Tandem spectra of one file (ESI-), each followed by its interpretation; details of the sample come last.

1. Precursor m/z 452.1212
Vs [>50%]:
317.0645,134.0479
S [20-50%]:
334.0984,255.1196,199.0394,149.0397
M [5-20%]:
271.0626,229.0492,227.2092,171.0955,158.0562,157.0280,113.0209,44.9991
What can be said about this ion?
Not annotated. Elutes at 167 s.

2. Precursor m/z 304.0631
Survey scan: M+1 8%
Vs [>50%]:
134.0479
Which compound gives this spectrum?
[M+Cl]- of C10H13N5O4, probably Adenosine, Nc1ncnc2c1ncn2C1OC(CO)C(O)C1O. What was isolated is the M+2 isotope of that ion. Elutes at 166 s.

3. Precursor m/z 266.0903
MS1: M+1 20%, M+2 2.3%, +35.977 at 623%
Vs [>50%]:
134.0478 [C5H4N5-]
M [5-20%]:
107.0373,92.9298
W [<5%]:
92.0272
What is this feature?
[M-H]- of C10H13N5O4; best candidate, uncertain: Adenosine, Nc1ncnc2c1ncn2C1OC(CO)C(O)C1O. Elutes at 163 s.
Ranked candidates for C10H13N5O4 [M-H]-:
  Adenosine, Nc1ncnc2c1ncn2C1OC(CO)C(O)C1O (0.51)
  4-(6-aminopurin-9-yl)-2-(hydroxymethyl)oxolane-3,4-diol, Nc1ncnc2c1ncn2C1(O)COC(CO)C1O (0.04)
  not listed (0.45)

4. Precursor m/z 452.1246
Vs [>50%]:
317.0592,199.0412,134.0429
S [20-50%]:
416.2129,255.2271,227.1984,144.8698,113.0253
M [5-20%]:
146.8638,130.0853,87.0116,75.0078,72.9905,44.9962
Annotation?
By mass alone: 113.0253 C5H5O3-, 75.0078 C2H3O3-. Elutes at 163 s.

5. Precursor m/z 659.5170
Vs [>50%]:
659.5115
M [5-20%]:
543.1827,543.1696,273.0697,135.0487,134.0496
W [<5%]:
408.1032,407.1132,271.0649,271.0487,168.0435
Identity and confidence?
Tentative composition C36H72N2O6P-. This scan alone may not settle the call. Elutes at 166 s.

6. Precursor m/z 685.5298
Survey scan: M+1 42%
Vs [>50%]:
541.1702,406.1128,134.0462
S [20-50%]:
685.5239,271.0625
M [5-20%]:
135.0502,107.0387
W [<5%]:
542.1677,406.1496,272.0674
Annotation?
Tentative composition C38H74N2O6P-. This scan alone may not settle the call. Elutes at 165 s.

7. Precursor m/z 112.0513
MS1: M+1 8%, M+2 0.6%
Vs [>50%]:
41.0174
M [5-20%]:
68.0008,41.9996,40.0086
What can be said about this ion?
Composition C4H6N3O-; not identified further. This scan alone may not settle the call. Some main peaks are unassigned, so the spectrum may be mixed. Elutes at 164 s.

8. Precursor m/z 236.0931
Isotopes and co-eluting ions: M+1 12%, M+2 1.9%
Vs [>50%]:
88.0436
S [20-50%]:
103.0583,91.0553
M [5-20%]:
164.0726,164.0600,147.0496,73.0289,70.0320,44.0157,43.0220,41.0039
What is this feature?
Composition C12H14NO4-; not identified further. This scan alone may not settle the call. Some main peaks are unassigned, so the spectrum may be mixed. Elutes at 165 s.

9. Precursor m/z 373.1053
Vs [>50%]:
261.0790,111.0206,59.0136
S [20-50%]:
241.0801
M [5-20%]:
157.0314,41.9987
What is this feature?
By mass alone: 59.0136 C2H3O2-. Formula candidates: C15H21N2O7S- (score 0.17, explains 100%). Elutes at 165 s.

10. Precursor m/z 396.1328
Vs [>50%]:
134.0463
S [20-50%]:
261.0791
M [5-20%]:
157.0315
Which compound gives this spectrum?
Formula candidates: C15H26NO9S- (score 0.46, explains 85%). Elutes at 166 s.

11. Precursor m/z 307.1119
Vs [>50%]:
111.0191 [C4H3N2O2-],110.0249 [C5H4NO2-],91.0566,61.9884
S [20-50%]:
200.0575 [C11H8N2O2-•],152.0376,147.0478 [C6H11O2S-],140.0367,137.0711 [C7H9N2O-],109.0426,98.0218,82.0297 [C4H4NO-],74.0241 [C2H4NO2-],41.9996
Which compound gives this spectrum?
Composition C15H19N2O3S-; not identified further. This scan alone may not settle the call. Elutes at 164 s.

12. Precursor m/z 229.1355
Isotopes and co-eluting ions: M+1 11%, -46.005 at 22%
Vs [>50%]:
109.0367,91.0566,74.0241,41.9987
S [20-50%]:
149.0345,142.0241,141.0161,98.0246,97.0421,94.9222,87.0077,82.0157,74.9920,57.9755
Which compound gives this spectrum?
No annotation. Elutes at 169 s.

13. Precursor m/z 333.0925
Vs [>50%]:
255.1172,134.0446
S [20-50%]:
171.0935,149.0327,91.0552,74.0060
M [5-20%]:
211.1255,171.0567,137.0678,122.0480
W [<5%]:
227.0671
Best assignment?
Likely formula C16H18N2O4S ([M-H]-, ion C16H17N2O4S-). Elutes at 168 s.

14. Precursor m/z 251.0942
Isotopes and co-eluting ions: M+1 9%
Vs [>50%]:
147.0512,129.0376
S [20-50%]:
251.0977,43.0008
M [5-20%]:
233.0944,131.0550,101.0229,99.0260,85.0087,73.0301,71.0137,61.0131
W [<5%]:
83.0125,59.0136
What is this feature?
By mass alone: 73.0301 C3H5O2-, 71.0137 C3H3O2-. Elutes at 170 s.

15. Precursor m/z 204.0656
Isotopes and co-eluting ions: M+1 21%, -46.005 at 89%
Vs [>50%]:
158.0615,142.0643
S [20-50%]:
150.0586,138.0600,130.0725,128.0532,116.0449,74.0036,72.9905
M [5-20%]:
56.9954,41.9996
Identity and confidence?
Composition C11H10NO3-; not identified further. Elutes at 166 s.

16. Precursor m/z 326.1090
Vs [>50%]:
134.0478 [C5H4N5- deprotonated adenine]
What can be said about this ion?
[M+CH3COO]- of C10H13N5O4, probably Adenosine, Nc1ncnc2c1ncn2C1OC(CO)C(O)C1O. Likely class: Purine nucleosides. Elutes at 168 s.
Ranked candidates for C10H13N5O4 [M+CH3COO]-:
  Adenosine, Nc1ncnc2c1ncn2C1OC(CO)C(O)C1O (0.72)
  not listed (0.28)

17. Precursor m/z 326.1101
Vs [>50%]:
134.0462
M [5-20%]:
59.0147 [C2H3O2-]
Identity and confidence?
[M+CH3COO]- of C10H13N5O4, probably Adenosine, Nc1ncnc2c1ncn2C1OC(CO)C(O)C1O. Likely class: Purine nucleosides. Elutes at 164 s.
Ranked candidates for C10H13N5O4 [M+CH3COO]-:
  Adenosine, Nc1ncnc2c1ncn2C1OC(CO)C(O)C1O (0.72)
  not listed (0.28)

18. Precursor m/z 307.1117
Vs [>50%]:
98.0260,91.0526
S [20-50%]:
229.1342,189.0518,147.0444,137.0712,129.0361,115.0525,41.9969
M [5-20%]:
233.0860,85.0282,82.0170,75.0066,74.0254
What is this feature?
Tentative composition C15H19N2O3S-. This scan alone may not settle the call. Elutes at 170 s.

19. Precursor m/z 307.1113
Vs [>50%]:
91.0553 [C7H7-]
M [5-20%]:
229.1427,189.1020 [C11H13N2O-],137.0695,115.0465,98.0260,98.0177,88.0397 [C3H6NO2-],75.0066,74.0242 [C2H4NO2-],61.9873,45.9742,44.9981 [CHO2-],41.9969
What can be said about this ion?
Tentative composition C15H19N2O3S-. Elutes at 166 s.

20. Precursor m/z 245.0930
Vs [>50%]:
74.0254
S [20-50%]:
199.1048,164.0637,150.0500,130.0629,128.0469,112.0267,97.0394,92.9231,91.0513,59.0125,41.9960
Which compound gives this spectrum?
Likely formula C13H14N2O3 ([M-H]-, ion C13H13N2O3-). The spectrum may be mixed. Elutes at 166 s.

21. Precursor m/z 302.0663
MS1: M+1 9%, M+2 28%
Vs [>50%]:
134.0463
W [<5%]:
107.0388 [C3H8ClN2-]
What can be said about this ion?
[M+Cl]- of C10H13N5O4, probably Adenosine, Nc1ncnc2c1ncn2C1OC(CO)C(O)C1O. Elutes at 167 s.
Ranked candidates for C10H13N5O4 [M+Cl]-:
  Adenosine, Nc1ncnc2c1ncn2C1OC(CO)C(O)C1O (0.82)
  not listed (0.18)

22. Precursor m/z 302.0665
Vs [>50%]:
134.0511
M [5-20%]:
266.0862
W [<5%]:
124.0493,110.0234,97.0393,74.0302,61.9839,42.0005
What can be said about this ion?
[M+Cl]- of C10H13N5O4; best candidate, uncertain: Adenosine, Nc1ncnc2c1ncn2C1OC(CO)C(O)C1O. Elutes at 163 s.
Ranked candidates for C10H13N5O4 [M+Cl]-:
  Adenosine, Nc1ncnc2c1ncn2C1OC(CO)C(O)C1O (0.61)
  not listed (0.39)

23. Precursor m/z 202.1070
Vs [>50%]:
130.0869 [C6H12NO2-],114.0944,43.0193 [C2H3O-]
S [20-50%]:
128.1088 [C7H14NO-],86.1018,82.0704,71.0113
What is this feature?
Tentative composition C9H16NO4-. Elutes at 169 s.
Ranked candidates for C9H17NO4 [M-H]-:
  N-Lactoyl-leucine (N-Lac-Leu), CC(C)CC(NC(=O)C(C)O)C(=O)O (0.20)
  not listed (0.80)

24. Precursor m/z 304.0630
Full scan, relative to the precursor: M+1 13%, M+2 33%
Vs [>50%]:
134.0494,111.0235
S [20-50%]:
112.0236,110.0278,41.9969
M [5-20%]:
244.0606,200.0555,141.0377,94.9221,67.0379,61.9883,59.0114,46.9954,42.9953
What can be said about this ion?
[M+Cl]- of C10H13N5O4, probably Adenosine, Nc1ncnc2c1ncn2C1OC(CO)C(O)C1O. What was isolated is the M+2 isotope of that ion. Elutes at 163 s.

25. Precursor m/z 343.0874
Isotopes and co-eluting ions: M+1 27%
Vs [>50%]:
229.1342 [C14H17N2O-]
S [20-50%]:
233.0946,137.0695,98.0246 [C4H4NO2-],91.0553 [C7H7-]
M [5-20%]:
307.1082,134.0674,134.0576,115.0435,92.9272,83.0177,82.0106,41.9969
Annotation?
Tentative composition C15H20ClN2O3S-. This ion alone may not settle the call. Elutes at 170 s.

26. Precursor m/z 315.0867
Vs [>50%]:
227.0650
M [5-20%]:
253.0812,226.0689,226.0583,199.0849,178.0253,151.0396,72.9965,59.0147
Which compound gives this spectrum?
Tentative composition C17H15O6-. Some main peaks are unassigned, so the spectrum may be mixed. Elutes at 164 s.

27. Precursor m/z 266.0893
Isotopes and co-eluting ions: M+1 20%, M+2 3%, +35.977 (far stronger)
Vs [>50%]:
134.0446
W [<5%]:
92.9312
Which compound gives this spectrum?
Likely formula C10H13N5O4 ([M-H]-, ion C10H12N5O4-). Elutes at 164 s.
Ranked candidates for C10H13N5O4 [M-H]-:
  Adenosine, Nc1ncnc2c1ncn2C1OC(CO)C(O)C1O (0.14)
  2-(hydroxymethyl)-5-(2-imino-1H-purin-9-yl)oxolane-3,4-diol, N=c1nc2c(c[nH]1)ncn2C1OC(CO)C(O)C1O (0.05)
  Nc1nncc2c1ncn2C1OC(CO)C(O)C1O (0.04)
  not listed (0.77)

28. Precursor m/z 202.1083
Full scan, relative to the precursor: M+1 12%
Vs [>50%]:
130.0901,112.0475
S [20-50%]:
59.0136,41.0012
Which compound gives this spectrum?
Likely formula C9H17NO4 ([M-H]-, ion C9H16NO4-). Some main peaks are unassigned, so the spectrum may be mixed. Elutes at 165 s.

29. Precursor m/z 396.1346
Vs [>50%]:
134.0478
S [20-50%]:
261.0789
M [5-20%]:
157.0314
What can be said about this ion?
Unassigned. Elutes at 168 s.

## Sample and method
Species: Homo sapiens
Mass spectrometer: ABI Sciex 6600 TripleTOF
Preparation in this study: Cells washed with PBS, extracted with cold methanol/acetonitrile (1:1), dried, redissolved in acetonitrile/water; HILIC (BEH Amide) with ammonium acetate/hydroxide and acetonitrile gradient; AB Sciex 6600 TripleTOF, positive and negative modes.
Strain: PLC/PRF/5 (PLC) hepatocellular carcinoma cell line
Genotype: circLARP2 knockout
Material: Cultured cells
Run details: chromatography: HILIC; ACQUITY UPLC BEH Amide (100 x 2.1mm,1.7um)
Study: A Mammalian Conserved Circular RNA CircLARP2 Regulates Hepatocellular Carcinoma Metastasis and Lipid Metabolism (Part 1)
